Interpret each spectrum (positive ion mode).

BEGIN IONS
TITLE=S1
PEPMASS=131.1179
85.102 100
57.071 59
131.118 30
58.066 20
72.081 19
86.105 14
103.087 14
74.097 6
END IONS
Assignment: Losses from the precursor: C2H4 to 103.087. Peaks explained: 72.081 C4H10N+, 58.066 C3H8N+, 57.071 C4H9+. C6H15N2O+; most likely C6H14N2O as [M+H]+. No structure assigned. Eluted at 12.8 min.

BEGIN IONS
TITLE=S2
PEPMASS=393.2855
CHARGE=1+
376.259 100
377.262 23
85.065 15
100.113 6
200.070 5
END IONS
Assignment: Losses from the precursor: NH3 to 376.259. Peaks explained: 376.259 C21H34N3O3+, 85.065 C5H9O+. Best ion formula, uncertain: C21H37N4O3+. Estimated probability 0.66. Eluted at 12.8 min.

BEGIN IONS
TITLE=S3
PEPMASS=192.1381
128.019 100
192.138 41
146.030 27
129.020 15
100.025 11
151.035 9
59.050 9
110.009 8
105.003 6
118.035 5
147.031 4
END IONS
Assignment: The ion is C12H18NO+. This scan alone may not settle the call. Much of the strong signal is not assigned to this ion. Eluted at 12.9 min.

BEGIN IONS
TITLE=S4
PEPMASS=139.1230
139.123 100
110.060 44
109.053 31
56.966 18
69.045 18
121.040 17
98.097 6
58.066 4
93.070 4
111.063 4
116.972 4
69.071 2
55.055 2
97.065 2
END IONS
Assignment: Best ion formula, uncertain: C8H15N2+. The call may need more than this one scan. Eluted at 13.0 min.

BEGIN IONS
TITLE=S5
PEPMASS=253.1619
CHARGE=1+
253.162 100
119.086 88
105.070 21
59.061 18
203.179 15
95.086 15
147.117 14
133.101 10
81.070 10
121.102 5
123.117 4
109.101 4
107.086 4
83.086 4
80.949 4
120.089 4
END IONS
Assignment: Main product ions: 203.179 C15H23+, 147.117 C11H15+, 133.101 C10H13+, 119.086 C9H11+, 105.070 C8H9+, 95.086 C7H11+. Best ion formula, uncertain: C15H25OS+. Estimated probability 0.85. Eluted at 13.1 min.

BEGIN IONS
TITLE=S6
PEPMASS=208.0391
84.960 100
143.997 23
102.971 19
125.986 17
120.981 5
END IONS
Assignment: Probably not a sample metabolite as such: calcium adduct ion, CaC7H10N3O2+. Estimated probability 0.80. Eluted at 13.1 min.

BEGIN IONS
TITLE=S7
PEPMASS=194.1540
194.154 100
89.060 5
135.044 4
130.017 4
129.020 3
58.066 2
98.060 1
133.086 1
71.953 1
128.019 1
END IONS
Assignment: Best ion formula, uncertain: C12H20NO+. The call may need more than this one scan. Eluted at 13.2 min.

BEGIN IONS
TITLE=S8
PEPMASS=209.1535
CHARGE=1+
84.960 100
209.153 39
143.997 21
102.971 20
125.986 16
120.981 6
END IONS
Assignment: Best ion formula, uncertain: C13H21O2+. The call may need more than this one scan. Much of the strong signal is not assigned to this ion. Eluted at 13.2 min.

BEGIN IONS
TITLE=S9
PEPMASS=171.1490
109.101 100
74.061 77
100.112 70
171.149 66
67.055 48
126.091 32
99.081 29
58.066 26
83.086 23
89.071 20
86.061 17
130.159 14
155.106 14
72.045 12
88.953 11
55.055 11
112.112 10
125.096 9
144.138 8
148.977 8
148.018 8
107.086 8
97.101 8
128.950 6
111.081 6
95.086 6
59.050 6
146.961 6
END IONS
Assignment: Losses from the precursor: C2H7N to 126.091. C9H19N2O+; most likely C9H18N2O as [M+H]+. No structure assigned. Estimated probability 0.85. Eluted at 13.2 min.

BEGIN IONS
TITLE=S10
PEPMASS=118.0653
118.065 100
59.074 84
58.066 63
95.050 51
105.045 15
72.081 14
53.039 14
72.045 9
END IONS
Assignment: Best ion formula, uncertain: C8H8N+. The call may need more than this one scan. Eluted at 13.2 min.

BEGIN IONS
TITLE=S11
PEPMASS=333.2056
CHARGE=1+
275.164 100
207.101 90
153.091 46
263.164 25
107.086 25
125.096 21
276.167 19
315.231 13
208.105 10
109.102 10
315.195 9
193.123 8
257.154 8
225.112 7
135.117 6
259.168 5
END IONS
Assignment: Fragments: 275.164 C17H23O3+, 207.101 C12H15O3+, 153.091 C9H13O2+. Tentatively Cannabichromanon, CCCCCc1cc(O)c2c(c1)OC(C)(C)C(CCC(C)=O)C2=O or a related isomer (C20H28O4, [M+H]+). Likely class: Benzopyrans. Estimated probability 0.52. Eluted at 13.2 min.
Candidates for C20H28O4 [M+H]+, with the chance of each: Cannabichromanon, CCCCCc1cc(O)c2c(c1)OC(C)(C)C(CCC(C)=O)C2=O, p=0.47; something else, p=0.53

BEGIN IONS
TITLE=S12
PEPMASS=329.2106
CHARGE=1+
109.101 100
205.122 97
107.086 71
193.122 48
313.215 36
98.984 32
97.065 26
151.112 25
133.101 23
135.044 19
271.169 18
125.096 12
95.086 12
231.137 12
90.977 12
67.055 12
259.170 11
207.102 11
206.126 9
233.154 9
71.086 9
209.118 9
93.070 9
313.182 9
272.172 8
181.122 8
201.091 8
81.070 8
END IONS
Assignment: Fragments: 205.122 C13H17O2+, 109.101 C8H13+, 107.086 C8H11+. C21H29O3+; most likely C21H28O3 as [M+H]+. No structure assigned. Estimated probability 0.74. Eluted at 13.2 min.

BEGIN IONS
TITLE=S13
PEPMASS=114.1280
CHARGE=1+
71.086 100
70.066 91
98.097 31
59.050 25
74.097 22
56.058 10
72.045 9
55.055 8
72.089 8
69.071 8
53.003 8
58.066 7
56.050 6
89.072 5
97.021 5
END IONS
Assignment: Fragment formulas: 71.086 C5H11+, 70.066 C4H8N+. Best ion formula, uncertain: C7H16N+. Estimated probability 0.67. Eluted at 13.2 min.

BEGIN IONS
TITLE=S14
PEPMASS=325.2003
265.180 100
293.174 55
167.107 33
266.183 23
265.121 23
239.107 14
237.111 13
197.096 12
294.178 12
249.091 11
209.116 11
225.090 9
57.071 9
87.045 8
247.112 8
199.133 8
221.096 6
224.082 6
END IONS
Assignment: Losses from the precursor: CH4O to 293.174, C2H4O2 to 265.180. Best ion formula, uncertain: C18H29O5+. The call may need more than this one scan. Estimated probability 0.62. Eluted at 13.3 min.

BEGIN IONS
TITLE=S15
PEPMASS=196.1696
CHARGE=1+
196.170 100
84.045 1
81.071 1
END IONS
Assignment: The ion is C12H22NO+. Estimated probability 0.99. Eluted at 13.3 min.
Candidates for C12H21NO [M+H]+, with the chance of each: N-prop-2-ynylnonanamide, C#CCNC(=O)CCCCCCCC, p=0.07; CCCCCC=CCC1CCC(=O)N1 (in silico), p=0.03; something else, p=0.90

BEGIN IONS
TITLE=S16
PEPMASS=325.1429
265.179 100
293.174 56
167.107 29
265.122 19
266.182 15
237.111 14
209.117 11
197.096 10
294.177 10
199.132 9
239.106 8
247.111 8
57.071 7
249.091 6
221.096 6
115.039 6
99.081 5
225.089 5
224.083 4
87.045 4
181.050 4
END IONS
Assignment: Losses from the precursor: C2H4O2 to 265.122. Fragments: 265.122 C18H17O2+, 209.117 C12H17O3+, 197.096 C14H13O+, 167.107 C10H15O2+. Best ion formula, uncertain: C20H21O4+. Much of the strong signal is not assigned to this ion. Eluted at 13.3 min.

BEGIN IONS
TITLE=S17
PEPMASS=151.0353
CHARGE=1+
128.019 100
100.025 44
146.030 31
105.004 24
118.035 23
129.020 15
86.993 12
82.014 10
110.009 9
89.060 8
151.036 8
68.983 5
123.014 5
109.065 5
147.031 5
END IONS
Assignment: Probably not a sample metabolite as such: magnesium adduct ion, MgC5H7N2O2+. Estimated probability 0.79. Eluted at 13.4 min.

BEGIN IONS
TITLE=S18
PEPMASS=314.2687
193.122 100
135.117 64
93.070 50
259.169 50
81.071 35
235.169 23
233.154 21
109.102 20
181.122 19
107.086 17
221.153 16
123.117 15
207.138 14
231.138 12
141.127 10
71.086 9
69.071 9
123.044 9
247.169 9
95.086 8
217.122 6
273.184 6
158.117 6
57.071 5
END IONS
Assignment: Peaks explained: 135.117 C10H15+, 123.117 C9H15+, 109.102 C8H13+, 107.086 C8H11+, 93.070 C7H9+, 81.071 C6H9+. C18H36NO3+; most likely C18H32O3 as [M+NH4]+. No structure assigned. Much of the strong signal is not assigned to this ion. Eluted at 13.4 min.

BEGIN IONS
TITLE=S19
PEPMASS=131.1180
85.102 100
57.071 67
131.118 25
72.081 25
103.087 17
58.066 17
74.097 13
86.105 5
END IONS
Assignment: Losses from the precursor: C2H4 to 103.087. Assigned ions: 103.087 C4H11N2O+, 74.097 C4H12N+, 72.081 C4H10N+, 58.066 C3H8N+, 57.071 C4H9+. C6H15N2O+; most likely C6H14N2O as [M+H]+. No structure assigned. Estimated probability 0.93. Eluted at 13.5 min.
Candidates for C6H14N2O [M+H]+, with the chance of each: N-butyl-N-ethylnitrous amide, CCCCN(CC)N=O, p=0.31; something else, p=0.69

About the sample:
Study organism: Water
Preparation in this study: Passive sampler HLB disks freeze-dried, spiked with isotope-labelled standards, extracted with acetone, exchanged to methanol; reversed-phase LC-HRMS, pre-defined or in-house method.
Method: in-house method, reversed-phase LC-HRMS
Material: river water passive sampler extract
